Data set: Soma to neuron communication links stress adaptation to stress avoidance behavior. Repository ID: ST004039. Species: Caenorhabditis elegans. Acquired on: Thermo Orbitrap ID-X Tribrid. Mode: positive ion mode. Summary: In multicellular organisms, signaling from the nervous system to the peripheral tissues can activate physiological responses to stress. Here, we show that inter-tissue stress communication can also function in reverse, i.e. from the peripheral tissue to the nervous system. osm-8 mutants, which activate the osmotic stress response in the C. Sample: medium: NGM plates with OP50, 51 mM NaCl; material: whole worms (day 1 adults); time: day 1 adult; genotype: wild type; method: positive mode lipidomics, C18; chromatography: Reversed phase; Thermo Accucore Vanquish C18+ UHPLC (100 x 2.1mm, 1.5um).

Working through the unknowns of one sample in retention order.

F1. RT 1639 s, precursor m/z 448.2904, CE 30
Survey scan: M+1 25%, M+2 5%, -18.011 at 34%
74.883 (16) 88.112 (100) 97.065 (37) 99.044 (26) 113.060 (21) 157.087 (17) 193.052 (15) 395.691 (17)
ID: Tentative composition C22H42NO8+.
Peak assignments: 157.087: C11H11N+• | 113.060: C6H9O2+ | 99.044: C5H7O2+ | 97.065: C6H9O+ | 88.112: C5H14N+

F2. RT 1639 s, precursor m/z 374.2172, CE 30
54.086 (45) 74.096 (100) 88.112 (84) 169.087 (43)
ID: Tentative composition C18H32NO7+. This scan alone may not settle the call. The spectrum may be mixed.
Peak assignments: 88.112: C5H14N+ | 74.096: C4H12N+

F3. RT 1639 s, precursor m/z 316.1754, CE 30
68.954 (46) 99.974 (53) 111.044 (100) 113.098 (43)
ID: Tentative composition C15H26NO6+. Some main peaks are unassigned, so the spectrum may be mixed. The spectrum may be mixed.

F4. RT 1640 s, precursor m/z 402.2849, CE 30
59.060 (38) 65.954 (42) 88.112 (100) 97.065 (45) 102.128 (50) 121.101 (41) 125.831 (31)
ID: Tentative composition C21H40NO6+. The spectrum may be mixed.
Peak assignments: 121.101: C9H13+ | 102.128: C6H16N+ | 97.065: C6H9O+ | 88.112: C5H14N+

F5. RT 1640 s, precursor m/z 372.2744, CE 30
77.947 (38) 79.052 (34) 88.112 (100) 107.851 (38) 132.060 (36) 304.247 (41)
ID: Composition C20H38NO5+; not identified further. Some main peaks are unassigned, so the spectrum may be mixed. The spectrum may be mixed.

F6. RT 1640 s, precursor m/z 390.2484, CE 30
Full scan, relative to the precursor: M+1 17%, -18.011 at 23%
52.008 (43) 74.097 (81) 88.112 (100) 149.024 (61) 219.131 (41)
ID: Tentative composition C19H36NO7+. This scan alone may not settle the call.
Peak assignments: 149.024: C8H5O3+ | 88.112: C5H14N+ | 74.097: C4H12N+

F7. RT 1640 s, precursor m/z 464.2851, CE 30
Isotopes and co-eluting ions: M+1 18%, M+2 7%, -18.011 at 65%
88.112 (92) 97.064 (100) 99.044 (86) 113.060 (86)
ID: Tentative composition C22H42NO9+. This scan alone may not settle the call.
Peak assignments: 113.060: C6H9O2+ | 99.044: C5H7O2+ | 97.064: C6H9O+

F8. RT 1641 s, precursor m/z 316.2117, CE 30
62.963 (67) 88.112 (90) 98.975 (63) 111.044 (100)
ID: Tentative composition C16H30NO5+. The spectrum may be mixed.
Peak assignments: 111.044: C6H7O2+ | 88.112: C5H14N+

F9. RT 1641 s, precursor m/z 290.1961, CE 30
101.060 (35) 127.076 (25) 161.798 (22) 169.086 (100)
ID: Tentative composition C14H28NO5+. This scan alone may not settle the call. Some main peaks are unassigned, so the spectrum may be mixed. The spectrum may be mixed.

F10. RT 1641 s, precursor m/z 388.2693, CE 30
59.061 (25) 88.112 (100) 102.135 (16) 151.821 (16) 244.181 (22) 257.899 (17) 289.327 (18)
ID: Tentative composition C20H38NO6+. The spectrum may be mixed.
Ranked candidates for C20H34O6 [M+NH4]+: TXB2, CCCCCC(O)C=CC1OC(O)CC(O)C1CC=CCCCC(=O)O 10% | none of these 90%
Peak assignments: 244.181: C17H24O+• | 88.112: C5H14N+

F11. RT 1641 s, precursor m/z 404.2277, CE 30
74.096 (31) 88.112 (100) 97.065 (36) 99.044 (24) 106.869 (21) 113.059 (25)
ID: Tentative composition C19H34NO8+. The spectrum may be mixed.
Peak assignments: 113.059: C6H9O2+ | 99.044: C5H7O2+ | 97.065: C6H9O+ | 88.112: C5H14N+ | 74.096: C4H12N+

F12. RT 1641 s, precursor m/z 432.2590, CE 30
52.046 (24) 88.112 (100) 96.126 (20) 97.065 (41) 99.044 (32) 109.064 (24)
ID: Tentative composition C21H38NO8+. This scan alone may not settle the call. The spectrum may be mixed.
Peak assignments: 109.064: C7H9O+ | 99.044: C5H7O2+ | 97.065: C6H9O+ | 88.112: C5H14N+

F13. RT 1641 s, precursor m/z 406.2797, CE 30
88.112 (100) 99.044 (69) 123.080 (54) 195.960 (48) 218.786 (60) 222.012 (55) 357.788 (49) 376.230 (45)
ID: Tentative composition C20H40NO7+. This scan alone may not settle the call. The spectrum may be mixed.

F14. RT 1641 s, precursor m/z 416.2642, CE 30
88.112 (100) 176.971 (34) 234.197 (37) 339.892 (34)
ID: Tentative composition C21H38NO7+. This scan alone may not settle the call. The spectrum may be mixed.
Peak assignments: 234.197: C16H26O+• | 88.112: C5H14N+

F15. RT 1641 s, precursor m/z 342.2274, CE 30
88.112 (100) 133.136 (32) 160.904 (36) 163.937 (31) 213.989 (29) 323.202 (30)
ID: Tentative composition C18H32NO5+. Another ion of the same compound would help confirm this. Some main peaks are unassigned, so the spectrum may be mixed. The spectrum may be mixed.

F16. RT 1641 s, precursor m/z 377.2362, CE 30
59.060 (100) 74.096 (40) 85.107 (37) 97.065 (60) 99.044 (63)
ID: Tentative composition C18H34NO7+. The selected precursor is its M+1 isotope peak. The spectrum may be mixed.

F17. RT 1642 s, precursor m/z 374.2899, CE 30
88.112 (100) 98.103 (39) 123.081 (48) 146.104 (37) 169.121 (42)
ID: Composition C20H40NO5+; not identified further. This scan alone may not settle the call. The spectrum may be mixed.
Peak assignments: 169.121: C10H17O2+ | 123.081: C8H11O+ | 88.112: C5H14N+

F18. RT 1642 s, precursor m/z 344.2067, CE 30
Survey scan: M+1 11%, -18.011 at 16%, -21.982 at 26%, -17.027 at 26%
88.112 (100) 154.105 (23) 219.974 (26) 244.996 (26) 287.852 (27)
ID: Tentative composition C17H30NO6+. This scan alone may not settle the call. Some main peaks are unassigned, so the spectrum may be mixed.

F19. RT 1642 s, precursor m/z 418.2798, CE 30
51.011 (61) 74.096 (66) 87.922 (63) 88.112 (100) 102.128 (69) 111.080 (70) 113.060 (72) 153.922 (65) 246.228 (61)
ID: Tentative composition C21H40NO7+. This scan alone may not settle the call. The spectrum may be mixed.
Peak assignments: 113.060: C6H9O2+ | 111.080: C7H11O+ | 102.128: C6H16N+ | 88.112: C5H14N+ | 74.096: C4H12N+

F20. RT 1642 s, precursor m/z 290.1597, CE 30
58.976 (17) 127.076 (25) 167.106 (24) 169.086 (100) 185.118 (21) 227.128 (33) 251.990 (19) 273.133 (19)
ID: C13H24NO6+; most likely C13H20O6 as [M+NH4]+. No structure assigned. The spectrum may be mixed.
Peak assignments: 273.133: C13H21O6+ (NH3 lost) | 227.128: C12H19O4+ (CH5NO2 lost) | 169.086: C9H13O3+ (C4H11NO3 lost) | 167.106: C10H15O2+ (C3H9NO4 lost) | 127.076: C7H11O2+ (C6H13NO4 lost)

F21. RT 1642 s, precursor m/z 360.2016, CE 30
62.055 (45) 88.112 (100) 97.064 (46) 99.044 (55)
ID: Tentative composition C17H30NO7+. This scan alone may not settle the call. The spectrum may be mixed.
Peak assignments: 99.044: C5H7O2+ | 97.064: C6H9O+ | 88.112: C5H14N+

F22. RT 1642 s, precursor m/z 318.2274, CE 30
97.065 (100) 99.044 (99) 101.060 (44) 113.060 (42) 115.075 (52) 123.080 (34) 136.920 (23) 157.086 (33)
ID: Tentative composition C16H32NO5+. The spectrum may be mixed.
Peak assignments: 157.086: C8H13O3+ (C8H19NO2 lost) | 123.080: C8H11O+ (C8H21NO4 lost) | 115.075: C6H11O2+ | 113.060: C6H9O2+ | 101.060: C5H9O2+ | 99.044: C5H7O2+ | 97.065: C6H9O+

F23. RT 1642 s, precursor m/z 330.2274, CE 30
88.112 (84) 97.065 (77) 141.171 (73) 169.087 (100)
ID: Composition C17H32NO5+; not identified further. The spectrum may be mixed.

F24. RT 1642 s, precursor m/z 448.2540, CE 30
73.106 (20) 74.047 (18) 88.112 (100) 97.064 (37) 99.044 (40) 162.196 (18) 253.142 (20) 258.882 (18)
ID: Small ions: 99.044 C5H7O2+, 97.064 C6H9O+, 88.112 C5H14N+. No formula scored well. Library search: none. The spectrum may be mixed.

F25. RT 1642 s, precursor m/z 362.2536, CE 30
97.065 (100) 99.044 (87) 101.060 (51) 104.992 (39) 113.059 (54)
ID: Tentative composition C18H36NO6+. The spectrum may be mixed.
Peak assignments: 113.059: C6H9O2+ | 101.060: C5H9O2+ | 99.044: C5H7O2+ | 97.065: C6H9O+

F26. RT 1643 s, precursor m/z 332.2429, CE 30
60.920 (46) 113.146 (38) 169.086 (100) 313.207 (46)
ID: Tentative composition C17H34NO5+. This scan alone may not settle the call. Some main peaks are unassigned, so the spectrum may be mixed. The spectrum may be mixed.

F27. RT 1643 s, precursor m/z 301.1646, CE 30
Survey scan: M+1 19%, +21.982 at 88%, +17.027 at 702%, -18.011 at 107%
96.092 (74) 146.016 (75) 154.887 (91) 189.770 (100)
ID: Tentative composition C15H25O6+. This scan alone may not settle the call. Some main peaks are unassigned, so the spectrum may be mixed.

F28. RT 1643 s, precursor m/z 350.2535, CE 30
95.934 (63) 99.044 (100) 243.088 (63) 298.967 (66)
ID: Tentative composition C17H36NO6+. This scan alone may not settle the call. Some main peaks are unassigned, so the spectrum may be mixed. The spectrum may be mixed.

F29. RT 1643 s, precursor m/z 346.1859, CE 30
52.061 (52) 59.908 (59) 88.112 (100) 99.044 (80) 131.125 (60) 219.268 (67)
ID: Tentative composition C16H28NO7+. This scan alone may not settle the call. Some main peaks are unassigned, so the spectrum may be mixed. The spectrum may be mixed.
